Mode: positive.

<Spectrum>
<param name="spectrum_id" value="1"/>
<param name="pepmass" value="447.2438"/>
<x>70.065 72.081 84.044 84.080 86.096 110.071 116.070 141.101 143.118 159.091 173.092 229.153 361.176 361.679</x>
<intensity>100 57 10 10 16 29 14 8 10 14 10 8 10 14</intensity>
<annotation>"C4H8N+" "C4H10N+" "C4H6NO+" "C5H10N+" "C5H12N+" "C5H8N3+" "C5H10NO2+" "C7H13N2O+" "C7H15N2O+" "C10H11N2+" "C7H13N2O3+" "C11H21N2O3+" "" ""</annotation>
</Spectrum>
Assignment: C19H35N4O8+; most likely C19H34N4O8 as [M+H]+. No structure assigned. This scan alone may not settle the call. (p = 0.84). Retention 216 s.

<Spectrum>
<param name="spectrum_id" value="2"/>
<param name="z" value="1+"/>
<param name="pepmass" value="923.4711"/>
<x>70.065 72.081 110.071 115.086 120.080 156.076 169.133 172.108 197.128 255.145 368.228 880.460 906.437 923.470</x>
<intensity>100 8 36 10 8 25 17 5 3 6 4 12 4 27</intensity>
<annotation>"C4H8N+" "C4H10N+" "C5H8N3+" "C5H11N2O+" "C8H10N+" "C6H10N3O2+" "C9H17N2O+" "C7H14N3O2+" "" "C11H19N4O3+" "" "" "" "C43H63N12O11+ (precursor)"</annotation>
</Spectrum>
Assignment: C43H63N12O11+; most likely C43H62N12O11 as [M+H]+. No structure assigned. Likely class: Polypeptides. (p = 0.90). Retention 254 s.

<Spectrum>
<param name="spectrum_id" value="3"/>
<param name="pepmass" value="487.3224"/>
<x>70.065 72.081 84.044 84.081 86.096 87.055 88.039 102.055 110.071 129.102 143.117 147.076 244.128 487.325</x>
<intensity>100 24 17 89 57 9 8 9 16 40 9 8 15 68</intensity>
<annotation>"C4H8N+" "C4H10N+" "C4H6NO+" "C5H10N+" "C5H12N+" "C3H7N2O+" "C3H6NO2+" "C4H8NO2+" "C5H8N3+" "C6H13N2O+" "C7H15N2O+" "C5H11N2O3+" "C10H18N3O4+" "C22H43N6O6+ (precursor)"</annotation>
</Spectrum>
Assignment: Tentative composition C22H43N6O6+. (p = 0.54). Retention 222 s.

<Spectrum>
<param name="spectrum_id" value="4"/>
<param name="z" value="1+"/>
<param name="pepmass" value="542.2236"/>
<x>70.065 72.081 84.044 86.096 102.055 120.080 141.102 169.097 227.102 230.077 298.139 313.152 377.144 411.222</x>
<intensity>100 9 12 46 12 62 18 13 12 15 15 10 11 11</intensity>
<annotation>"C4H8N+" "C4H10N+" "C4H6NO+" "C5H12N+" "C4H8NO2+" "C8H10N+" "C7H13N2O+" "C8H13N2O2+" "C10H15N2O4+" "C8H12N3O5+" "C13H20N3O5+" "" "C17H21N4O6+" ""</annotation>
</Spectrum>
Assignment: Tentative composition C26H32N5O8+. (p = 0.57). Retention 259 s.

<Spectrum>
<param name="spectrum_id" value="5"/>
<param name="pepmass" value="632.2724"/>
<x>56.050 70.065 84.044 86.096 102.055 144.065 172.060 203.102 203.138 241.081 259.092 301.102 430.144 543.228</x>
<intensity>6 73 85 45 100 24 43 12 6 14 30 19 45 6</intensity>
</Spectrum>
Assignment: Small ions: 144.065 C6H10NO3+, 102.055 C4H8NO2+, 86.096 C5H12N+, 84.044 C4H6NO+, 70.065 C4H8N+, 56.050 C3H6N+. Possible markers: 86.096 (leucine or isoleucine immonium), 84.044 (glutamate or glutamine fragment), 70.065 (proline immonium). Retention 227 s.

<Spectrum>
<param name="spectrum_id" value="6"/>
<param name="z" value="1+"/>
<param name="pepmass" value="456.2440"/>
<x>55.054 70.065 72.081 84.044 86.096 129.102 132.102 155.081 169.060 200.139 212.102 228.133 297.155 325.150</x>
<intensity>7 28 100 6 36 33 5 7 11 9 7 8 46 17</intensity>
<annotation>"C4H7+" "C4H8N+" "C4H10N+" "C4H6NO+" "C5H12N+" "C6H13N2O+" "C6H14NO2+" "C7H11N2O2+" "C7H9N2O3+" "C9H18N3O2+" "C9H14N3O3+" "C10H18N3O3+" "C13H21N4O4+" "C14H21N4O5+"</annotation>
</Spectrum>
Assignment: C20H34N5O7+; most likely C20H33N5O7 as [M+H]+. No structure assigned. (p = 0.75). Retention 251 s.

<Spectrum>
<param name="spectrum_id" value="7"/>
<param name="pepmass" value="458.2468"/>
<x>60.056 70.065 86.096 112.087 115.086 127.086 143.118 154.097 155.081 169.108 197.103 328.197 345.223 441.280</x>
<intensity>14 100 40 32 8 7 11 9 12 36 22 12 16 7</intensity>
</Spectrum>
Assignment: Small ions: 169.108 C7H13N4O+, 155.081 C7H11N2O2+, 154.097 C7H12N3O+, 143.118 C7H15N2O+, 127.086 C6H11N2O+, 115.086 C5H11N2O+, 112.087 C5H10N3+, 86.096 C5H12N+, 70.065 C4H8N+. Possible markers: 86.096 (leucine or isoleucine immonium), 70.065 (proline immonium). Retention 223 s.

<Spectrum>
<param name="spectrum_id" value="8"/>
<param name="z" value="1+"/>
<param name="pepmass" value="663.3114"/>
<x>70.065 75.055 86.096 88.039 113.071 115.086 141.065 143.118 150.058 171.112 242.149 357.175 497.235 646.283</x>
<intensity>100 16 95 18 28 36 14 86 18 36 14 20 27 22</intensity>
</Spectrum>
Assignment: Mass differences fit NH3 to 646.283. Small ions: 171.112 C8H15N2O2+, 143.118 C7H15N2O+, 141.065 C6H9N2O2+, 115.086 C5H11N2O+, 113.071 C5H9N2O+, 88.039 C3H6NO2+, 86.096 C5H12N+, 75.055 C2H7N2O+, 70.065 C4H8N+. Possible markers: 86.096 (leucine or isoleucine immonium), 70.065 (proline immonium). Candidate ion formulas, none certain: C34H51N2O7S2+, score 0.21. Retention 223 s.

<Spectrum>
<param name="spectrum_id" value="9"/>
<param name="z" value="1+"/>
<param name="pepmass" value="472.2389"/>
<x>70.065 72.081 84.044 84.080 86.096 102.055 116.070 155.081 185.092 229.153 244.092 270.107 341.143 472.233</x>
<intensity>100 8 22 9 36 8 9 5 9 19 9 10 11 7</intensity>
<annotation>"C4H8N+" "C4H10N+" "C4H6NO+" "C5H10N+" "C5H12N+" "C4H8NO2+" "C5H10NO2+" "C7H11N2O2+" "C8H13N2O3+" "C11H21N2O3+" "C9H14N3O5+" "C11H16N3O5+" "C14H21N4O6+" "C20H34N5O8+ (precursor)"</annotation>
</Spectrum>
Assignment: Tentative composition C20H34N5O8+. Another ion of the same compound would help confirm this. (p = 0.54). Retention 216 s.

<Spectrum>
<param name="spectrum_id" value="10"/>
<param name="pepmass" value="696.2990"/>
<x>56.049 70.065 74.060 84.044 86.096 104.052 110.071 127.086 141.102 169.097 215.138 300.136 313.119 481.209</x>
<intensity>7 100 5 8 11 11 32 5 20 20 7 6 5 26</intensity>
<annotation>"C3H6N+" "C4H8N+" "C3H8NO+" "C4H6NO+" "C5H12N+" "C4H10NS+" "C5H8N3+" "C6H11N2O+" "C7H13N2O+" "C8H13N2O2+" "C10H19N2O3+" "" "" ""</annotation>
</Spectrum>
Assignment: C30H46N7O10S+; most likely C30H45N7O10S as [M+H]+. No structure assigned. (p = 0.82). Retention 223 s.

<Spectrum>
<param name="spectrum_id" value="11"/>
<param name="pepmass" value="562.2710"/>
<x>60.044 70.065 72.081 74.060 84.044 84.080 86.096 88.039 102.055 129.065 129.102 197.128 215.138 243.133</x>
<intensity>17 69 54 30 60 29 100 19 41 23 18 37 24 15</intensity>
<annotation>"C2H6NO+" "C4H8N+" "C4H10N+" "C3H8NO+" "C4H6NO+" "C5H10N+" "C5H12N+" "C3H6NO2+" "C4H8NO2+" "C5H9N2O2+" "C6H13N2O+" "C10H17N2O2+" "C10H19N2O3+" "C11H19N2O4+"</annotation>
</Spectrum>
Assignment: C23H40N5O11+; most likely C23H39N5O11 as [M+H]+. No structure assigned. (p = 0.74). Retention 212 s.

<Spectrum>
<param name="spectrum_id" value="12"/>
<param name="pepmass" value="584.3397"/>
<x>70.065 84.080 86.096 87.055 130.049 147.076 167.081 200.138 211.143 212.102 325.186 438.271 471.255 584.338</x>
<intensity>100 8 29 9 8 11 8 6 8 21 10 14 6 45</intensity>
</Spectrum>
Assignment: Small ions: 147.076 C5H11N2O3+, 130.049 C5H8NO3+, 87.055 C3H7N2O+, 86.096 C5H12N+, 84.080 C5H10N+, 70.065 C4H8N+. Possible markers: 86.096 (leucine or isoleucine immonium), 70.065 (proline immonium). Retention 230 s.

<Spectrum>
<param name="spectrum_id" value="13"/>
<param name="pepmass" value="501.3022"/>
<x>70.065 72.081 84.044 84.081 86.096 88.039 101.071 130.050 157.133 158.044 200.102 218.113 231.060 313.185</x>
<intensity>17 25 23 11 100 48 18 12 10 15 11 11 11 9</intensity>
<annotation>"C4H8N+" "C4H10N+" "C4H6NO+" "C5H10N+" "C5H12N+" "C3H6NO2+" "C4H9N2O+" "C5H8NO3+" "C8H17N2O+" "C6H8NO4+" "C8H14N3O3+" "C8H16N3O4+" "C8H11N2O6+" "C14H25N4O4+"</annotation>
</Spectrum>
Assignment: C22H41N6O7+; most likely C22H40N6O7 as [M+H]+. No structure assigned. Likely class: Carboxylic acids and derivatives. (p = 0.88). Retention 218 s.
Structure candidates for C22H40N6O7 [M+H]+, most likely first: CCC(C)C(NC(=O)C(C)N)C(=O)NC(CCC(N)=O)C(=O)NC(C)C(=O)NC(C(=O)O)C(C)C, p=0.16; CC(C)CC(NC(=O)C(C)N)C(=O)NC(CCC(N)=O)C(=O)NC(C)C(=O)NC(C(=O)O)C(C)C (in silico), p=0.06; not listed, p=0.78

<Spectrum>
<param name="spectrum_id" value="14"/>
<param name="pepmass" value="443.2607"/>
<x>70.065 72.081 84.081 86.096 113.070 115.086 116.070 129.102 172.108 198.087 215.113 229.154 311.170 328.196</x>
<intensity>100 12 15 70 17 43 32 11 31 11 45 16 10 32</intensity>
<annotation>"C4H8N+" "C4H10N+" "C5H10N+" "C5H12N+" "C5H9N2O+" "C5H11N2O+" "C5H10NO2+" "C6H13N2O+" "C7H14N3O2+" "C8H12N3O3+" "C8H15N4O3+" "C11H21N2O3+" "C14H23N4O4+" "C14H26N5O4+"</annotation>
</Spectrum>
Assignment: Tentative composition C19H35N6O6+. (p = 0.61). Retention 212 s.

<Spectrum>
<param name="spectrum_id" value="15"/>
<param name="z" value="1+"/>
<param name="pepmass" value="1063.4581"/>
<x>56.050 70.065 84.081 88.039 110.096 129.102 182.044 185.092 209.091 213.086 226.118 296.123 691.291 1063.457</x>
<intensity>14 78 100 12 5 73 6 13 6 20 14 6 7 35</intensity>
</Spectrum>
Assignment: Small ions: 129.102 C6H13N2O+, 110.096 C7H12N+, 88.039 C3H6NO2+, 84.081 C5H10N+, 70.065 C4H8N+, 56.050 C3H6N+. Possible markers: 84.081 (lysine or pipecolate immonium), 70.065 (proline immonium). Retention 221 s.

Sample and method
Organism: Homo sapiens
Acquired on: Q Exactive
Treatment: before Trikafta
Clinical group: cystic fibrosis
Dataset: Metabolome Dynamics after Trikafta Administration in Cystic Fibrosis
